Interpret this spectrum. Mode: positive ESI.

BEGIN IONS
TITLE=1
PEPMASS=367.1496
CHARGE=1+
70.0654 214 C4H8N+
75.0442 97 C3H7O2+
86.0965 134 C5H12N+
120.0807 128 C8H10N+
130.0650 190 C9H8N+
157.0759 112 C10H9N2+
158.0600 235 C10H8NO+
173.1648 153
175.0865 999 C10H11N2O+
181.1334 124 C10H17N2O+
203.0813 234 C11H11N2O2+
207.1127 106 C11H15N2O2+
221.0921 638 C11H13N2O3+
263.1024 95 C13H15N2O4+
END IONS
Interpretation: Likely formula C17H22N2O7 ([M+H]+, ion C17H23N2O7+). A better scan would help confirm this. Estimated probability 0.72. Observed at 32 s.

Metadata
Source: Homo sapiens
Acquired on: Q Exactive
Study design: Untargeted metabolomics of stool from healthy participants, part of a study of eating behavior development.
Sample: clinical group: healthy; extract: ethanol-water (9:1); material: stool; method: C18 RP-UHPLC, Q Exactive, positive mode
Study: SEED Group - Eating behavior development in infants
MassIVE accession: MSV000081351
